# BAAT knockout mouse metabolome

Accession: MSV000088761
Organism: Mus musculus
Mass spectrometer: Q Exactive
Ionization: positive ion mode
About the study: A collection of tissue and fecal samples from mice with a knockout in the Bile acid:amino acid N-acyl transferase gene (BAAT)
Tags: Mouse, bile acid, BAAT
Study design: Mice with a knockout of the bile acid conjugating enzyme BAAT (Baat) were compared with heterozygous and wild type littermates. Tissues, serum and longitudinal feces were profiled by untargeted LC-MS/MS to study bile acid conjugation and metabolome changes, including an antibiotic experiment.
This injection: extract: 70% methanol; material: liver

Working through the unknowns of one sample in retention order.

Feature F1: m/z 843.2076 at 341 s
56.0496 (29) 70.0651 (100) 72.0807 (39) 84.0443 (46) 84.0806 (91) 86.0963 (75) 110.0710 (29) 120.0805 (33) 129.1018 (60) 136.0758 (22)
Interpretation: Small ions: 110.0710 C5H8N3+, 86.0963 C5H12N+, 84.0806 C5H10N+, 84.0443 C4H6NO+, 72.0807 C4H10N+, 70.0651 C4H8N+, 56.0496 C3H6N+. Formula: undetermined. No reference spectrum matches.

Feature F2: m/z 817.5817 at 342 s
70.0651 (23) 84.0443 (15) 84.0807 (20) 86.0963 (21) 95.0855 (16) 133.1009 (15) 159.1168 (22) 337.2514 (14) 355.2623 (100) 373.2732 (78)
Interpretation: Small ions: 159.1168 C12H15+, 133.1009 C10H13+, 95.0855 C7H11+, 86.0963 C5H12N+, 84.0807 C5H10N+, 84.0443 C4H6NO+, 70.0651 C4H8N+. Formula: undetermined. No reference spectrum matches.

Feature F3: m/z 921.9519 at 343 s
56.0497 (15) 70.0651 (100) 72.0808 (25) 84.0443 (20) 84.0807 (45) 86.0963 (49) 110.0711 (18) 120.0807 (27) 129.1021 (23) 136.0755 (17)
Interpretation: Small ions: 110.0711 C5H8N3+, 86.0963 C5H12N+, 84.0807 C5H10N+, 84.0443 C4H6NO+, 72.0808 C4H10N+, 70.0651 C4H8N+, 56.0497 C3H6N+. Formula: undetermined. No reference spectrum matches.

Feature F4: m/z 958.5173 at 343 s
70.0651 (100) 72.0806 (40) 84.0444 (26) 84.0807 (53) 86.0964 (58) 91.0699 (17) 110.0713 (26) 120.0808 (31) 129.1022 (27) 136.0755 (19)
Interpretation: Small ions: 110.0713 C5H8N3+, 86.0964 C5H12N+, 84.0807 C5H10N+, 84.0444 C4H6NO+, 72.0806 C4H10N+, 70.0651 C4H8N+. Formula: undetermined. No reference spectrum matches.

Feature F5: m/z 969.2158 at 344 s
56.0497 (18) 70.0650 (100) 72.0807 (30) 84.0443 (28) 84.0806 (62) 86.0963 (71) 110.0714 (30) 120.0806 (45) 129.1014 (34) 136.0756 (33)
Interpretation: Small ions: 86.0963 C5H12N+, 84.0806 C5H10N+, 84.0443 C4H6NO+, 72.0807 C4H10N+, 70.0650 C4H8N+, 56.0497 C3H6N+. Formula: undetermined. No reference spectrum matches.

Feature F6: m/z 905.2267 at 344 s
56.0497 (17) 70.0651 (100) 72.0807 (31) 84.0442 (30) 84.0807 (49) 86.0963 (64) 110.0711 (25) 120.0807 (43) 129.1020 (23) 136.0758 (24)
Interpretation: Small ions: 110.0711 C5H8N3+, 86.0963 C5H12N+, 84.0807 C5H10N+, 84.0442 C4H6NO+, 72.0807 C4H10N+, 70.0651 C4H8N+, 56.0497 C3H6N+. Formula: undetermined. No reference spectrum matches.

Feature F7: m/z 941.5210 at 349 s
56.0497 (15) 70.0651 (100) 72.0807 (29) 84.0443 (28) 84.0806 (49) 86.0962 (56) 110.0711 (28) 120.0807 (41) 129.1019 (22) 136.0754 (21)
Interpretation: Small ions: 110.0711 C5H8N3+, 86.0962 C5H12N+, 84.0806 C5H10N+, 84.0443 C4H6NO+, 72.0807 C4H10N+, 70.0651 C4H8N+, 56.0497 C3H6N+. Formula: undetermined. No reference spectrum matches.

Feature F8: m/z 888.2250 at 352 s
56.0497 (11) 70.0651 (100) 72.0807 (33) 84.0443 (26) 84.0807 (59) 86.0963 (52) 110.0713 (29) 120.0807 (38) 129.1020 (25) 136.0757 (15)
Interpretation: Small ions: 110.0713 C5H8N3+, 86.0963 C5H12N+, 84.0807 C5H10N+, 84.0443 C4H6NO+, 72.0807 C4H10N+, 70.0651 C4H8N+, 56.0497 C3H6N+. Formula: undetermined. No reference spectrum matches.

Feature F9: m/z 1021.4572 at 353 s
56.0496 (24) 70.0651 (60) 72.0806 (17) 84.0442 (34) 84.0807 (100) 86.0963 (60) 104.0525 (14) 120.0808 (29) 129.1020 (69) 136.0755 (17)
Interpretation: Small ions: 86.0963 C5H12N+, 84.0807 C5H10N+, 84.0442 C4H6NO+, 72.0806 C4H10N+, 70.0651 C4H8N+, 56.0496 C3H6N+. Formula: undetermined. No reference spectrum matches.

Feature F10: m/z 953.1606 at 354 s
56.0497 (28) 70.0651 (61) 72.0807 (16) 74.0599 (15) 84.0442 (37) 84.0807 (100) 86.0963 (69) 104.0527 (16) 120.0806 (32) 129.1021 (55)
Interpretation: Small ions: 86.0963 C5H12N+, 84.0807 C5H10N+, 84.0442 C4H6NO+, 74.0599 C3H8NO+, 72.0807 C4H10N+, 70.0651 C4H8N+, 56.0497 C3H6N+. Formula: undetermined. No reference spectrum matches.

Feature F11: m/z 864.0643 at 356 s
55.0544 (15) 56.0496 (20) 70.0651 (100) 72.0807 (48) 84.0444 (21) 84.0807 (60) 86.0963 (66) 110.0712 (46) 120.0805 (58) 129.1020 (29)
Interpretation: Small ions: 110.0712 C5H8N3+, 86.0963 C5H12N+, 84.0807 C5H10N+, 84.0444 C4H6NO+, 72.0807 C4H10N+, 70.0651 C4H8N+, 56.0496 C3H6N+, 55.0544 C4H7+. Formula: undetermined. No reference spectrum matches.

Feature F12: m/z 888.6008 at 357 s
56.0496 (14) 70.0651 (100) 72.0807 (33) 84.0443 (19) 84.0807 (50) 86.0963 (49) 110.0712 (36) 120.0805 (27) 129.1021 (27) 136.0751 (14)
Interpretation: Small ions: 110.0712 C5H8N3+, 86.0963 C5H12N+, 84.0807 C5H10N+, 84.0443 C4H6NO+, 72.0807 C4H10N+, 70.0651 C4H8N+, 56.0496 C3H6N+. Formula: undetermined. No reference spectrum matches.

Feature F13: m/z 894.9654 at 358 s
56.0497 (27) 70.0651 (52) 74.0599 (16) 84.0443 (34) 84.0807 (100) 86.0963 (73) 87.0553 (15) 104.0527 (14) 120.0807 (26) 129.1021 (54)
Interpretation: Small ions: 87.0553 C3H7N2O+, 86.0963 C5H12N+, 84.0807 C5H10N+, 84.0443 C4H6NO+, 74.0599 C3H8NO+, 70.0651 C4H8N+, 56.0497 C3H6N+. Formula: undetermined. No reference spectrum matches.

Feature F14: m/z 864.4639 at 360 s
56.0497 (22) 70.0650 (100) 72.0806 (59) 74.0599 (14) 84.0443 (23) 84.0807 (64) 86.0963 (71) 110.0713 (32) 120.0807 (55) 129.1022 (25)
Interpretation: Small ions: 110.0713 C5H8N3+, 86.0963 C5H12N+, 84.0807 C5H10N+, 84.0443 C4H6NO+, 74.0599 C3H8NO+, 72.0806 C4H10N+, 70.0650 C4H8N+, 56.0497 C3H6N+. Formula: undetermined. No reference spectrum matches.

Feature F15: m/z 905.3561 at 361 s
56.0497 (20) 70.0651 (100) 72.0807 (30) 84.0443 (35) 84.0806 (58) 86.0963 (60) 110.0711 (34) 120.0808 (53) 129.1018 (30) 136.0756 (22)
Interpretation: Small ions: 110.0711 C5H8N3+, 86.0963 C5H12N+, 84.0806 C5H10N+, 84.0443 C4H6NO+, 72.0807 C4H10N+, 70.0651 C4H8N+, 56.0497 C3H6N+. Formula: undetermined. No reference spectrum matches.

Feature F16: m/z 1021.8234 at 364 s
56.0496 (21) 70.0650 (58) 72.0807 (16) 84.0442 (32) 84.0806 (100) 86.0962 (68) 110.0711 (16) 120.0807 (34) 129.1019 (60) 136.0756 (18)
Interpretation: Small ions: 110.0711 C5H8N3+, 86.0962 C5H12N+, 84.0806 C5H10N+, 84.0442 C4H6NO+, 72.0807 C4H10N+, 70.0650 C4H8N+, 56.0496 C3H6N+. Formula: undetermined. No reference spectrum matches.

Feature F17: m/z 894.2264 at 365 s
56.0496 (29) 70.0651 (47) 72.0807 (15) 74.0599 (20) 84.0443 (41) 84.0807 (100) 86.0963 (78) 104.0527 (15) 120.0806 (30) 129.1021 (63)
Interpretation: Small ions: 86.0963 C5H12N+, 84.0807 C5H10N+, 84.0443 C4H6NO+, 74.0599 C3H8NO+, 72.0807 C4H10N+, 70.0651 C4H8N+, 56.0496 C3H6N+. Formula: undetermined. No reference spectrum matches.

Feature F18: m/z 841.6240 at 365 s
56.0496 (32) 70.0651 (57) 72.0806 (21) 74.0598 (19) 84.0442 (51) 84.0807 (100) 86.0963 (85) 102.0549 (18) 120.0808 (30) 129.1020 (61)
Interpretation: Small ions: 102.0549 C4H8NO2+, 86.0963 C5H12N+, 84.0807 C5H10N+, 84.0442 C4H6NO+, 74.0598 C3H8NO+, 72.0806 C4H10N+, 70.0651 C4H8N+, 56.0496 C3H6N+. Formula: undetermined. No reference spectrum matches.

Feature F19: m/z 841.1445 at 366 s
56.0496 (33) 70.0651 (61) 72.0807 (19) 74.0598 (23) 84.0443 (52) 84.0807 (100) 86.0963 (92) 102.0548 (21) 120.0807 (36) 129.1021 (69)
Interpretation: Small ions: 102.0548 C4H8NO2+, 86.0963 C5H12N+, 84.0807 C5H10N+, 84.0443 C4H6NO+, 74.0598 C3H8NO+, 72.0807 C4H10N+, 70.0651 C4H8N+, 56.0496 C3H6N+. Formula: undetermined. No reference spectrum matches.

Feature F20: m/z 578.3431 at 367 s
60.0809 (17)[C3H10N+] 71.0727 (6) 86.0963 (47)[C5H12N+] 104.1068 (100)[C5H14NO+] 124.9996 (24)[C2H6O4P+] 143.1396 (3) 184.0731 (84)[C5H15NO4P+] 345.8772 (3) 560.3318 (8)[C28H51NO8P+] 578.3442 (50)[C28H53NO9P+ precursor]
Interpretation: Probably PC 20:2;O, C28H52NO9P, as [M+H]+.

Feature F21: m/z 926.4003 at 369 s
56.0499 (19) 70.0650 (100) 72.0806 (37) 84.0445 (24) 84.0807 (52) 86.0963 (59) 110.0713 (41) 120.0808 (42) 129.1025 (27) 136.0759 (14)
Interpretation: Small ions: 110.0713 C5H8N3+, 86.0963 C5H12N+, 84.0807 C5H10N+, 84.0445 C4H6NO+, 72.0806 C4H10N+, 70.0650 C4H8N+, 56.0499 C3H6N+. Formula: undetermined. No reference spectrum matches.

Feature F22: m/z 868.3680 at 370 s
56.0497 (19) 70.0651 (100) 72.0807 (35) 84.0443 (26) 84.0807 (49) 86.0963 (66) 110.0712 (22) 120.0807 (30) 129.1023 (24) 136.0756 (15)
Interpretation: Small ions: 110.0712 C5H8N3+, 86.0963 C5H12N+, 84.0807 C5H10N+, 84.0443 C4H6NO+, 72.0807 C4H10N+, 70.0651 C4H8N+, 56.0497 C3H6N+. Formula: undetermined. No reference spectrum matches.

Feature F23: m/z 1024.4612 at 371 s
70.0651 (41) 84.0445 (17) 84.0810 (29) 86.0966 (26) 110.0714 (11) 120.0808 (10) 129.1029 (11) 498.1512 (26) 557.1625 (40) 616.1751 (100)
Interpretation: Small ions: 86.0966 C5H12N+, 84.0810 C5H10N+, 84.0445 C4H6NO+, 70.0651 C4H8N+. Formula: undetermined. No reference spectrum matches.

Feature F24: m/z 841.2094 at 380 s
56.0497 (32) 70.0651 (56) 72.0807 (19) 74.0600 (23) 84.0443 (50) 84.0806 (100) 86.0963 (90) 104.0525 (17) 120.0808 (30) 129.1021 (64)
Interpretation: Small ions: 86.0963 C5H12N+, 84.0806 C5H10N+, 84.0443 C4H6NO+, 74.0600 C3H8NO+, 72.0807 C4H10N+, 70.0651 C4H8N+, 56.0497 C3H6N+. Formula: undetermined. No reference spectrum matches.

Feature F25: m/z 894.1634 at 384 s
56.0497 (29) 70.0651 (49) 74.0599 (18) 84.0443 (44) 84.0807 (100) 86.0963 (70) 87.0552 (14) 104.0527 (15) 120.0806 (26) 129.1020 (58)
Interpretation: Small ions: 87.0552 C3H7N2O+, 86.0963 C5H12N+, 84.0807 C5H10N+, 84.0443 C4H6NO+, 74.0599 C3H8NO+, 70.0651 C4H8N+, 56.0497 C3H6N+. Formula: undetermined. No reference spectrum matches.

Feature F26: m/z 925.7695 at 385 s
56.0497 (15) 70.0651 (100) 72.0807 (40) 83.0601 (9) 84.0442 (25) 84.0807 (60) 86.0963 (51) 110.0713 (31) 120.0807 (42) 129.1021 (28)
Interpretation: Small ions: 110.0713 C5H8N3+, 86.0963 C5H12N+, 84.0807 C5H10N+, 84.0442 C4H6NO+, 83.0601 C4H7N2+, 72.0807 C4H10N+, 70.0651 C4H8N+, 56.0497 C3H6N+. Formula: undetermined. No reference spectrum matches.

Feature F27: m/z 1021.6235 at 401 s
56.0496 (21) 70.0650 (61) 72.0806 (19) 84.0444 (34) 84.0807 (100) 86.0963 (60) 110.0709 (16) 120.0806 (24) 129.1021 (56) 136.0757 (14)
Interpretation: Small ions: 110.0709 C5H8N3+, 86.0963 C5H12N+, 84.0807 C5H10N+, 84.0444 C4H6NO+, 72.0806 C4H10N+, 70.0650 C4H8N+, 56.0496 C3H6N+. Formula: undetermined. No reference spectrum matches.

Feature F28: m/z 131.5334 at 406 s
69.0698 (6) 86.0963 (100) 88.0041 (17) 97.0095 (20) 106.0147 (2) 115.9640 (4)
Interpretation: Formula: undetermined. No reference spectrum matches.

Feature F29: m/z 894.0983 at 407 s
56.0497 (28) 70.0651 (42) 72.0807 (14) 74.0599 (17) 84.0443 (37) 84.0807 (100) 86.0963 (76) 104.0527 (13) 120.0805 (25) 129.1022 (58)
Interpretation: Small ions: 86.0963 C5H12N+, 84.0807 C5H10N+, 84.0443 C4H6NO+, 74.0599 C3H8NO+, 72.0807 C4H10N+, 70.0651 C4H8N+, 56.0497 C3H6N+. Formula: undetermined. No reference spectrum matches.

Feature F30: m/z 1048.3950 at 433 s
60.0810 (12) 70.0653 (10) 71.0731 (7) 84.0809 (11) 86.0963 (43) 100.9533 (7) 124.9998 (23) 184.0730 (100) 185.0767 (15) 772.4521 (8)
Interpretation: Small ions: 86.0963 C5H12N+, 84.0809 C5H10N+, 70.0653 C4H8N+, 60.0810 C3H10N+. Formula: undetermined. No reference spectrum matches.

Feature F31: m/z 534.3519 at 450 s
67.0542 (17)[C5H7+] 69.0699 (12)[C5H9+] 81.0698 (21)[C6H9+] 95.0853 (17)[C7H11+] 100.1119 (100)[C6H14N+] 184.0730 (34)[C5H15NO4P+] 198.0888 (95)[C6H17NO4P+] 337.2726 (38)[C21H37O3+] 401.3415 (12) 463.2863 (10)
Interpretation: A weak lead: PE O-22:2, C27H52NO7P, [M+H]+.

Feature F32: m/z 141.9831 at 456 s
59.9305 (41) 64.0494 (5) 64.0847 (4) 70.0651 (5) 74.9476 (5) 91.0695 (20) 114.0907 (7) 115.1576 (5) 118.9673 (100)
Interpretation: Reads as inorganic or metal-containing ion.

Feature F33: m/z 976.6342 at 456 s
60.0809 (15)[C3H10N+] 70.0651 (11)[C4H8N+] 84.0807 (10)[C5H10N+] 86.0964 (56)[C5H12N+] 87.0996 (7) 104.1068 (57)[C5H14NO+] 124.9997 (29)[C2H6O4P+] 184.0732 (100)[C5H15NO4P+] 496.3380 (42) 497.3426 (15)
Interpretation: Probably LPE 18:1, C23H46NO7P, as [2M+NH4]+. Another ion of the same compound would help confirm this.

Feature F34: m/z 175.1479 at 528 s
69.0702 (17)[C5H9+] 92.9034 (9) 105.0704 (24)[C8H9+] 107.0857 (7)[C8H11+] 119.0854 (54)[C9H11+] 133.1011 (38)[C10H13+] 147.1170 (12)[C11H15+] 151.9409 (25) 157.0427 (100) 175.1477 (90)[C13H19+ precursor]
Interpretation: Ion formula C13H19+; adduct and structure open.
Possible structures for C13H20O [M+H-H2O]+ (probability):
2,5,5-trimethyl-1,3,6,7-tetrahydronaphthalen-2-ol, CC1(O)CC=C2C(=CCCC2(C)C)C1, p=0.11
C=C(C)C1CC=C(C)C(O)(C=CC)C1, p=0.05
not listed, p=0.84

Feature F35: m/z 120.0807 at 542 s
74.0600 (4) 88.0268 (3) 93.0697 (10)[C7H9+] 102.0913 (9) 103.0542 (40)[C8H7+] 110.9937 (3) 112.0620 (3) 120.0807 (100)
Interpretation: Ion formula C8H10N+; adduct and structure open. A better scan would help confirm this.
